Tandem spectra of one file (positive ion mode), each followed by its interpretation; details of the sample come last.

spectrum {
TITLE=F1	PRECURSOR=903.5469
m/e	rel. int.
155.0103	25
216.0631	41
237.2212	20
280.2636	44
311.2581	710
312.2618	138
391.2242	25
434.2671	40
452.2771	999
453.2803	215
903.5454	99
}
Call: Best ion formula, uncertain: C42H85N2O14P2+. Likely class: Glycerophospholipids. RT = 11.8 min.
Peak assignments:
  903.5454 precursor
  452.2771 C21H43NO7P+
  311.2581 C19H35O3+
  280.2636 C18H34NO+
  216.0631 C5H15NO6P+

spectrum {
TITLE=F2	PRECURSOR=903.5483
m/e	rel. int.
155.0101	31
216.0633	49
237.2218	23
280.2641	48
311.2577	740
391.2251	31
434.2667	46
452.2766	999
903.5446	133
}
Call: Best ion formula, uncertain: C42H85N2O14P2+. Likely class: Glycerophospholipids. RT = 12.0 min.
Peak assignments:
  903.5446 precursor
  452.2766 C21H43NO7P+
  434.2667 C21H41NO6P+
  311.2577 C19H35O3+
  280.2641 C18H34NO+
  216.0633 C5H15NO6P+

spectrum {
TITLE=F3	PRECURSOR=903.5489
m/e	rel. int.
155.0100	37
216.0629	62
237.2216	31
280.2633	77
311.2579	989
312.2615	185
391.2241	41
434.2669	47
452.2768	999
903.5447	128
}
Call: Best ion formula, uncertain: C42H85N2O14P2+. Likely class: Glycerophospholipids. RT = 12.0 min.
Peak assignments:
  903.5447 precursor
  452.2768 C21H43NO7P+
  391.2241 C19H36O6P+
  311.2579 C19H35O3+
  280.2633 C18H34NO+
  216.0629 C5H15NO6P+

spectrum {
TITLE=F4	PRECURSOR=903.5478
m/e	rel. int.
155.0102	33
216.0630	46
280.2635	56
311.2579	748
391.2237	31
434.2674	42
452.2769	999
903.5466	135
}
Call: Best ion formula, uncertain: C42H85N2O14P2+. Likely class: Glycerophospholipids. RT = 12.0 min.
Peak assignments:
  903.5466 precursor
  452.2769 C21H43NO7P+
  311.2579 C19H35O3+
  280.2635 C18H34NO+
  216.0630 C5H15NO6P+

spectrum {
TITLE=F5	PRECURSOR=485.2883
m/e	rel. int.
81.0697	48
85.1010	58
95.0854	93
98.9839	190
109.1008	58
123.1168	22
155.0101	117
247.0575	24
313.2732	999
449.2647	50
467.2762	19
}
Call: Probably LPG 16:0, C22H45O9P, as [M+H]+. RT = 12.2 min.
Peak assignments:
  449.2647 C22H42O7P+ (2 H2O lost)
  313.2732 C19H37O3+
  155.0101 C3H8O5P+
  109.1008 C8H13+
  98.9839 H4O4P+
  95.0854 C7H11+
  85.1010 C6H13+
  81.0697 C6H9+

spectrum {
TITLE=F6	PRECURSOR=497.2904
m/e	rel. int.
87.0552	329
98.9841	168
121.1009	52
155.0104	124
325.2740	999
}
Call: Fragments with one fitting formula: 121.1009 C9H13+, 87.0552 C3H7N2O+. No formula scored well. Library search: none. RT = 12.3 min

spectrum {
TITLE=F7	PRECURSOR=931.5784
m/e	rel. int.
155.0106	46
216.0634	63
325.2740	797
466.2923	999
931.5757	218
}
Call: Best ion formula, uncertain: C44H89N2O14P2+. Likely class: Glycerophospholipids. RT = 12.4 min.
Peak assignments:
  931.5757 precursor
  466.2923 C22H45NO7P+
  325.2740 C20H37O3+
  216.0634 C5H15NO6P+
  155.0106 C3H8O5P+

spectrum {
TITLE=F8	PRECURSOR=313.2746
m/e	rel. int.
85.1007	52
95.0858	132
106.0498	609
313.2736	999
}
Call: Best ion formula, uncertain: C19H37O3+. RT = 12.5 min

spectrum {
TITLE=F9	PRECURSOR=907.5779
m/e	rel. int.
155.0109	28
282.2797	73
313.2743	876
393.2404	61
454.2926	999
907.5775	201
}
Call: The ion is C42H89N2O14P2+. This scan alone may not settle the call. RT = 12.6 min.
Peak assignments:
  907.5775 precursor
  454.2926 C21H45NO7P+
  393.2404 C19H38O6P+
  313.2743 C19H37O3+
  282.2797 C18H36NO+

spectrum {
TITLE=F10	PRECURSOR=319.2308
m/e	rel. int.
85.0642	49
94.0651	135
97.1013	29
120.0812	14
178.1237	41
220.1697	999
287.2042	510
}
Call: Mass differences fit CH4O to 287.2042. Fragments with one fitting formula: 94.0651 C6H8N+. No formula scored well. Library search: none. RT = 12.7 min

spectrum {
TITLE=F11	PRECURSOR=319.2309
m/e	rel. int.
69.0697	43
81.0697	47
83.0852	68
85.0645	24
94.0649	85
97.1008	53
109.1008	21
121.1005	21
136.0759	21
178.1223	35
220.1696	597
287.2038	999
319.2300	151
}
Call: Mass differences fit CH4O to 287.2038. Fragments with one fitting formula: 97.1008 C7H13+, 94.0649 C6H8N+, 83.0852 C6H11+. No formula scored well. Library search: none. RT = 12.7 min

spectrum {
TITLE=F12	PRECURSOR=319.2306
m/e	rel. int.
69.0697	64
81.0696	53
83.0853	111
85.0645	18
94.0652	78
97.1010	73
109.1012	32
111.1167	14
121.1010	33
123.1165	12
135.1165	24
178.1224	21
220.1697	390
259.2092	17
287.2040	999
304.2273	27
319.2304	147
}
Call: Mass differences fit CH4O to 287.2040. Fragments with one fitting formula: 97.1010 C7H13+, 94.0652 C6H8N+, 83.0853 C6H11+, 81.0696 C6H9+, 69.0697 C5H9+. No formula scored well. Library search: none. RT = 12.7 min

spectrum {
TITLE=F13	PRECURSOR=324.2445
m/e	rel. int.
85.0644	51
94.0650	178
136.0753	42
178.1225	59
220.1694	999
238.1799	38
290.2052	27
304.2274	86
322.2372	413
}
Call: Fragments with one fitting formula: 94.0650 C6H8N+, 85.0644 C5H9O+. No formula scored well. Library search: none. RT = 12.8 min

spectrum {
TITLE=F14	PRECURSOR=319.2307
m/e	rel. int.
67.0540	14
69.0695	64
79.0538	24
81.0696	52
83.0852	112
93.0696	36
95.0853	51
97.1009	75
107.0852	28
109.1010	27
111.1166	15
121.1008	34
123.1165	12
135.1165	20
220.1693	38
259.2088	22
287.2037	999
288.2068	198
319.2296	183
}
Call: Mass differences fit CH4O to 287.2037. Ranked ion formulas (unconfirmed): C17H35O3S+, score 0.88. If right, neutral C17H34O3S, [M+H]+. Assuming C17H35O3S+: fragment formulas: 287.2037 C16H31O2S+, 97.1009 C7H13+, 95.0853 C7H11+, 83.0852 C6H11+, 81.0696 C6H9+, 69.0695 C5H9+. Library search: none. RT = 12.8 min

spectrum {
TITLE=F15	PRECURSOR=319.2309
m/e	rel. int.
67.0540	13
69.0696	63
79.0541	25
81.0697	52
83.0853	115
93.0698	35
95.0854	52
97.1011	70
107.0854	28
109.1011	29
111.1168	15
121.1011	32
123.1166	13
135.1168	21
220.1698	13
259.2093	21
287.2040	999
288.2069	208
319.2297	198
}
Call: Mass differences fit CH4O to 287.2040. Ranked ion formulas (unconfirmed): C17H35O3S+, score 0.87. If right, neutral C17H34O3S, [M+H]+. Assuming C17H35O3S+: peaks explained: 287.2040 C16H31O2S+, 97.1011 C7H13+, 95.0854 C7H11+, 83.0853 C6H11+, 81.0697 C6H9+, 69.0696 C5H9+. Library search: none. RT = 12.8 min

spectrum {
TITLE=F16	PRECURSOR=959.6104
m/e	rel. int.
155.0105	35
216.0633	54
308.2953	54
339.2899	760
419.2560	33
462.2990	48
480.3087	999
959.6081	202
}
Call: Best ion formula, uncertain: C46H93N2O14P2+. RT = 12.9 min.
Peak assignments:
  959.6081 precursor
  339.2899 C21H39O3+
  308.2953 C20H38NO+
  216.0633 C5H15NO6P+

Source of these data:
Source: Vibrio
Instrument: impact II
Extract: Lyophilized
Strain: Ofav3-11
Medium: agar
Title: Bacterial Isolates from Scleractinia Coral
